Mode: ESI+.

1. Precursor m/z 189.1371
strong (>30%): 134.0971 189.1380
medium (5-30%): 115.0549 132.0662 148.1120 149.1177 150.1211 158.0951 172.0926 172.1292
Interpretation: Ion formula C12H17N2+; adduct and structure open. A better scan would help confirm this. Eluted at 13.1 min.
Peak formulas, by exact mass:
- 189.1380 = C12H17N2+ precursor
- 158.0951 = C11H12N+
- 148.1120 = C10H14N+
- 134.0971 = C9H12N+
- 115.0549 = C9H7+

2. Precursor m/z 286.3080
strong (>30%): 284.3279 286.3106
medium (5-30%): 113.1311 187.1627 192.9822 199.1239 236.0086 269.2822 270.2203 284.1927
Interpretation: Tentative composition C18H40NO+. A better scan would help confirm this. Eluted at 10.0 min.

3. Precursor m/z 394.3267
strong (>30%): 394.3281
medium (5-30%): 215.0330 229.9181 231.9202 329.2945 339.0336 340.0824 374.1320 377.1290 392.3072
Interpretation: Tentative composition C22H45NNaO3+. Another ion of the same compound would help confirm this. Eluted at 9.5 min.

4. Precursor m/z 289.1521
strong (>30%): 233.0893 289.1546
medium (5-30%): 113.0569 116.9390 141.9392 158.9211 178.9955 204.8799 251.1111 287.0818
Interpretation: Tentative composition C12H27NaO4P+. A better scan would help confirm this. Eluted at 8.9 min.

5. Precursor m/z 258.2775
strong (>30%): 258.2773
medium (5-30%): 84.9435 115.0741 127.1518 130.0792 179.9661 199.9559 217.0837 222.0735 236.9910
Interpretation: Tentative composition C16H36NO+. A better scan would help confirm this. Eluted at 9.3 min.

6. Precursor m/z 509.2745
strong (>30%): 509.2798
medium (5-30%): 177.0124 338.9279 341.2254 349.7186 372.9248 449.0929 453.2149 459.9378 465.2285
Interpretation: Tentative composition C29H43NaO4P+. Another ion of the same compound would help confirm this. Eluted at 11.4 min.

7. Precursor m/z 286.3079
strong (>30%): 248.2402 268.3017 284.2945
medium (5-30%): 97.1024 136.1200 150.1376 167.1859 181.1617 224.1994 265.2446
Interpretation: Tentative composition C18H40NO+. A better scan would help confirm this. Eluted at 12.5 min.

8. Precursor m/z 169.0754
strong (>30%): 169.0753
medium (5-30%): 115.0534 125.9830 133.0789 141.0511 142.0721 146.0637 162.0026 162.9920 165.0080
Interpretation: Ion formula C11H9N2+; adduct and structure open. A better scan would help confirm this. Eluted at 3.0 min.

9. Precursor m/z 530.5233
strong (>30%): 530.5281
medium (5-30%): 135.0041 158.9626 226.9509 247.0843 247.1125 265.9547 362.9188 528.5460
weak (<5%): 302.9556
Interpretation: Tentative composition C34H69NNaO+. Another ion of the same compound would help confirm this. Eluted at 13.8 min.

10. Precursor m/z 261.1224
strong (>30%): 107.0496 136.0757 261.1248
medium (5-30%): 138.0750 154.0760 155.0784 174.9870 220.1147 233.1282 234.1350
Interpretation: Tentatively cyclo(tyrosyl-prolyl), O=C1NC(Cc2ccc(O)cc2)C(=O)N2CCCC12 or a related isomer (C14H16N2O3, [M+H]+). Eluted at 1.9 min.

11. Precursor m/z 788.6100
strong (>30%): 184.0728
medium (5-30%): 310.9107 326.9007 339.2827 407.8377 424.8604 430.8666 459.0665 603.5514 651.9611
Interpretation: Tentative composition C44H87NO8P+. A better scan would help confirm this. Eluted at 12.1 min.

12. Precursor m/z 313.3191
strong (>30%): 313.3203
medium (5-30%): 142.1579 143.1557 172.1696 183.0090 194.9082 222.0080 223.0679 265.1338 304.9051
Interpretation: Fragments with one fitting formula: 143.1557 C8H19N2+, 142.1579 C9H20N+. Eluted at 7.9 min.

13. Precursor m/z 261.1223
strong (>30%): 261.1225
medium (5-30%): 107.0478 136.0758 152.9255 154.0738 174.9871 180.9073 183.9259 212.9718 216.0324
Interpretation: Ion formula C14H17N2O3+; adduct and structure open. A better scan would help confirm this. Eluted at 1.8 min.

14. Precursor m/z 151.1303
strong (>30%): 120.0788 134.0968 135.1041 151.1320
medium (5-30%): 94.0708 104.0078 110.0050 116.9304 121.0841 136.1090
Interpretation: Fragments with one fitting formula: 121.0841 C5H13O3+. Eluted at 1.3 min.

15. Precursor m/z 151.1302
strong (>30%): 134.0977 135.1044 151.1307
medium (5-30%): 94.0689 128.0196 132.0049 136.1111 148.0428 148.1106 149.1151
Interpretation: Fragments with one fitting formula: 149.1151 C7H17O3+. Eluted at 3.2 min.

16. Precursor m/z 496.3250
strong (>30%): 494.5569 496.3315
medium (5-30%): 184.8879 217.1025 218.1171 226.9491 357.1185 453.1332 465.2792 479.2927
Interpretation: Precursor loses NH3 to 479.2927, CH5N to 465.2792. Eluted at 12.4 min.

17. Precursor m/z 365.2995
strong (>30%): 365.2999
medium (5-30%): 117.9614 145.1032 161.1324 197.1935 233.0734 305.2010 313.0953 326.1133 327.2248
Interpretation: Tentative composition C21H42NaO3+. Another ion of the same compound would help confirm this. Eluted at 12.4 min.

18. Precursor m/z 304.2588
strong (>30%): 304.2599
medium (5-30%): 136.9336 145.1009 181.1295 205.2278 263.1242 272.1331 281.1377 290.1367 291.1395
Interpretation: Tentative composition C18H35NNaO+. Another ion of the same compound would help confirm this. Some main peaks are unassigned, so the spectrum may be mixed. Eluted at 11.6 min.

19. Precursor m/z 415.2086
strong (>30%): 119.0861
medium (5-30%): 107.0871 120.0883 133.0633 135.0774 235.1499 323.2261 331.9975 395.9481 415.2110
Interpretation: Tentative composition C22H32NaO6+. Eluted at 8.0 min.
Peak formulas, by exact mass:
- 415.2110 = C22H32NaO6+ precursor
- 135.0774 = C7H12NaO+
- 119.0861 = C9H11+
- 107.0871 = C8H11+

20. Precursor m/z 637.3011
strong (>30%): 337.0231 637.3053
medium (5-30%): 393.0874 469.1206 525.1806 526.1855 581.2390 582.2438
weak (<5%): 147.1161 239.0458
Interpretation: Tentative composition C33H51O8P2+. Eluted at 12.2 min.
Peak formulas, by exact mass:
- 637.3053 = C33H51O8P2+ precursor
- 581.2390 = C29H43O8P2+
- 525.1806 = C25H35O8P2+
- 469.1206 = C21H27O8P2+
- 393.0874 = C15H23O8P2+
- 147.1161 = C11H15+
Chance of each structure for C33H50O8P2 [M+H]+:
- CC(C)(C)c1ccc(OP2(=O)OCC3(CO2)COP(=O)(Oc2ccc(C(C)(C)C)cc2C(C)(C)C)OC3)c(C(C)(C)C)c1: 47%
- other: 53%

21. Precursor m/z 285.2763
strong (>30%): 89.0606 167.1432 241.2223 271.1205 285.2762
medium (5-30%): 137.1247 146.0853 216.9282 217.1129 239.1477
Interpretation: Tentative composition C18H37O2+. A better scan would help confirm this. Some main peaks are unassigned, so the spectrum may be mixed. Eluted at 13.1 min.

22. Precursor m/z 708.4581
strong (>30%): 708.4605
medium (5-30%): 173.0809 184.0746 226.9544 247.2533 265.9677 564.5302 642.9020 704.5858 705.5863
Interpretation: Tentative composition C39H67NO8P+. A better scan would help confirm this. Eluted at 12.9 min.

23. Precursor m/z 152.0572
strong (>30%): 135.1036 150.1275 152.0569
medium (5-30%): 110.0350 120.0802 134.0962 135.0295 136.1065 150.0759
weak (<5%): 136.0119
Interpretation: Ion formula C5H6N5O+; adduct and structure open. Some main peaks are unassigned, so the spectrum may be mixed. Eluted at 0.3 min.

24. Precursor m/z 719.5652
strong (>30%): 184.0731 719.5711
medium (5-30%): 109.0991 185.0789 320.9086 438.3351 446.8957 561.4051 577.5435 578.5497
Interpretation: Tentative composition C39H80N2O7P+. Another ion of the same compound would help confirm this. Eluted at 12.5 min.
Peak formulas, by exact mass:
- 719.5711 = C39H80N2O7P+ precursor
- 578.5497 = C37H72NO3+
- 561.4051 = C29H58N2O6P+
- 438.3351 = C22H49NO5P+
- 109.0991 = C8H13+

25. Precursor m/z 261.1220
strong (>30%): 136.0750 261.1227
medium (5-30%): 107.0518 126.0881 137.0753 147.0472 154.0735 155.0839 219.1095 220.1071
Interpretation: Tentatively cyclo(tyrosyl-prolyl), O=C1NC(Cc2ccc(O)cc2)C(=O)N2CCCC12 or a related isomer (C14H16N2O3, [M+H]+). Eluted at 1.9 min.

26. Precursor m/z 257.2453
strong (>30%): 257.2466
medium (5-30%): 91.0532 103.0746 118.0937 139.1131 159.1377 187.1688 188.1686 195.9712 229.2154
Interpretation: Ion formula C16H33O2+; adduct and structure open. A better scan would help confirm this. Eluted at 12.3 min.

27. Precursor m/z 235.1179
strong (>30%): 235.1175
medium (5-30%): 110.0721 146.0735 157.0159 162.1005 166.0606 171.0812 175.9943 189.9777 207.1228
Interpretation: Ion formula C11H15N4O2+; adduct and structure open. A better scan would help confirm this. Eluted at 0.3 min.

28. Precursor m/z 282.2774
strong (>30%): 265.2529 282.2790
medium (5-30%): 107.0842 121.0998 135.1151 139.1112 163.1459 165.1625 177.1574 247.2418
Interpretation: Probably FA 18:1 amide, C18H35NO, as [M+H]+. Eluted at 11.6 min.
Peak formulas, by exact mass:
- 282.2790 = C18H36NO+ precursor
- 265.2529 = C18H33O+
- 247.2418 = C18H31+
- 165.1625 = C12H21+
- 139.1112 = C9H15O+
- 135.1151 = C10H15+
- 121.0998 = C9H13+
- 107.0842 = C8H11+

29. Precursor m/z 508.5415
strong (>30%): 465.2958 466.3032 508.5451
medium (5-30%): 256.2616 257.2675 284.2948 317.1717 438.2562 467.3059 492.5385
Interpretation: Tentative composition C34H70NO+. A better scan would help confirm this. Some main peaks are unassigned, so the spectrum may be mixed. Eluted at 13.6 min.

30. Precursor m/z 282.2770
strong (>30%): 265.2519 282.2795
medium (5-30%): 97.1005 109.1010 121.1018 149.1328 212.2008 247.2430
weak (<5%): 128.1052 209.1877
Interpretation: Likely formula C18H35NO ([M+H]+, ion C18H36NO+). A better scan would help confirm this. Eluted at 11.6 min.
Peak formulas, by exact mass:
- 282.2795 = C18H36NO+ precursor
- 265.2519 = C18H33O+
- 247.2430 = C18H31+
- 212.2008 = C13H26NO+
- 209.1877 = C14H25O+
- 149.1328 = C11H17+
- 128.1052 = C7H14NO+
- 121.1018 = C9H13+
- 109.1010 = C8H13+
- 97.1005 = C7H13+

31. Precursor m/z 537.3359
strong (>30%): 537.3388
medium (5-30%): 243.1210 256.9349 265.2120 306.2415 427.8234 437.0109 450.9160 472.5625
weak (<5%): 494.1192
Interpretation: Tentative composition C28H50NaO8+. A better scan would help confirm this. Eluted at 9.4 min.

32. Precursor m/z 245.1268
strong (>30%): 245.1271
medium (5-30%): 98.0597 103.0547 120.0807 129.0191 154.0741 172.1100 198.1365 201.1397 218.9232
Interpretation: Ion formula C14H17N2O2+; adduct and structure open. A better scan would help confirm this. Eluted at 3.7 min.

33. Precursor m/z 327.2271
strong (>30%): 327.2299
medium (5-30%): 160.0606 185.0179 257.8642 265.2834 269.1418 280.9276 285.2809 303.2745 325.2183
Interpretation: Ion formula C20H32NaO2+; adduct and structure open. Another ion of the same compound would help confirm this. Eluted at 10.0 min.

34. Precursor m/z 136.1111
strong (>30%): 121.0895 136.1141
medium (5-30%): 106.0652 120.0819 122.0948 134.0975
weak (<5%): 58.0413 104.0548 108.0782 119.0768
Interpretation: Tentative formulas, best first: C9H14N+ 0.53. If right, neutral C9H13N, [M+H]+. If C9H14N+: main product ions: 120.0819 C8H10N+, 106.0652 C7H8N+. Eluted at 12.9 min.

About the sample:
Species: Streptococcus oralis
Mass spectrometer: maXis
Material: biofilm extract
Title: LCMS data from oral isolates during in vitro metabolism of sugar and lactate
Keywords: oral bacteria
